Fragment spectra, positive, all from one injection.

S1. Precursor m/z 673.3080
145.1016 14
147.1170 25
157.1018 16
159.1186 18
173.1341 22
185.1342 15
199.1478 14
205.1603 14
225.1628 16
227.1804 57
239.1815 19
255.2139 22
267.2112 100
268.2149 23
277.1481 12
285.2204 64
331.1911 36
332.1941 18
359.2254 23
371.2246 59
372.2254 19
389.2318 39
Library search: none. No formula scored well. By mass alone: 147.1170 C11H15+. Eluted at 4.8 min.

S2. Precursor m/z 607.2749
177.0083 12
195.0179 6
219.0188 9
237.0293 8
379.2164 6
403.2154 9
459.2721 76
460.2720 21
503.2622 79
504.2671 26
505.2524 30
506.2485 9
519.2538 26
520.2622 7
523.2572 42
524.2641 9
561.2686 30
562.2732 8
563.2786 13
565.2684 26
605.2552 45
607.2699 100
The ion is C29H44NaO12+. A better scan would help confirm this. Eluted at 4.9 min.

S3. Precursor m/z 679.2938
219.0178 3
269.2277 7
289.0536 7 C9H14NaO9+
373.2361 3 C23H33O4+
413.2319 5 C25H33O5+
431.2437 3 C25H35O6+
507.2930 4
531.2932 9
532.2956 3
549.3057 27 C30H45O9+
550.3049 8
565.2670 6
575.2806 13 C29H44NaO10+
576.2869 5
591.3149 25
592.3159 8
593.3015 4
617.2877 4
635.3045 34 C31H48NaO12+ (loss of CO2)
636.3069 14
637.3117 3
679.2933 100 precursor
Ion formula probably C32H48NaO14+. Eluted at 5.0 min.

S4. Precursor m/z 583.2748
119.0857 5 C9H11+
121.1011 5 C9H13+
127.0385 11 C6H7O3+
135.1158 12 C10H15+
145.0488 5 C6H9O4+
147.1154 7
149.1335 4
159.1175 5 C12H15+
175.1482 5 C13H19+
185.1305 5
187.1485 5 C14H19+
189.1641 15 C14H21+
199.1463 4
205.1235 5
231.0498 5 C9H11O7+
241.1956 18 C18H25+
245.1531 5 C16H21O2+
259.1688 5 C17H23O2+
283.2058 4 C20H27O+
299.2012 10 C20H27O2+
301.2165 100 C20H29O2+
302.2207 19
Ion formula probably C29H43O12+. Eluted at 4.8 min.

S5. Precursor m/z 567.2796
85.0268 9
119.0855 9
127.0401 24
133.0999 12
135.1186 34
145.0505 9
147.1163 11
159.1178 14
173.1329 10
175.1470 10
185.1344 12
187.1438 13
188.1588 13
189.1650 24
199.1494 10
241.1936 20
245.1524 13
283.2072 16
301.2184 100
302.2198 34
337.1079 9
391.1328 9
Ion formula probably C29H43O11+. Eluted at 4.9 min.

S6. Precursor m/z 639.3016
123.1169 4
127.0390 6 C6H7O3+
133.1010 7 C10H13+
135.1177 7
145.1014 4 C11H13+
147.1163 8 C11H15+
161.1315 4
173.1324 6 C13H17+
185.1327 4 C14H17+
187.1492 6
189.1647 7
199.1468 5
213.1653 7
241.1949 5 C18H25+
251.1301 5
269.2272 53
270.2298 10
287.2362 6 C20H31O+
329.2453 4
373.2381 100 C23H33O4+
374.2407 26
375.2413 4
Ion C32H47O13+, likely [M+H]+ of C32H46O13; structure open. Eluted at 5.0 min.

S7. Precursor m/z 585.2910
105.0171 6 C3H5O4+
119.0850 5 C9H11+
123.1166 5 C9H15+
127.0384 10 C6H7O3+
133.1014 6 C10H13+
135.1163 13 C10H15+
145.0484 5 C6H9O4+
145.1006 5 C11H13+
147.1175 6 C11H15+
165.0916 5 C10H13O2+
173.1319 5 C13H17+
189.1641 16 C14H21+
199.1488 5 C15H19+
217.1231 6
231.0505 6 C9H11O7+
231.1380 6 C15H19O2+
241.1954 21 C18H25+
245.1539 7 C16H21O2+
259.1701 7
283.2064 5
301.2168 100 C20H29O2+
302.2205 24
Ion formula probably C29H45O12+. Eluted at 4.8 min.

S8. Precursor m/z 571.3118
121.1006 10 C9H13+
127.0399 12
133.1019 14 C10H13+
135.1176 14 C10H15+
145.1026 12
147.1168 19 C11H15+
159.1158 11 C12H15+
161.1321 12 C12H17+
175.1473 11 C13H19+
187.1485 15 C14H19+
189.1638 67 C14H21+
190.1699 15
191.1792 75 C14H23+
192.1832 17
199.1482 11 C15H19+
201.1630 11 C15H21+
213.1650 16
269.2267 71 C20H29+
270.2291 13
287.2379 100
288.2400 33
373.2389 24
The ion is C29H47O11+. Class: Prenol lipids. Eluted at 4.9 min.

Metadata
Source given for the study: food metagenome
Mass spectrometer: maXis
Method: dilution 1x
Material: galangal
Study: GFOP - subsets - Qemistree
MassIVE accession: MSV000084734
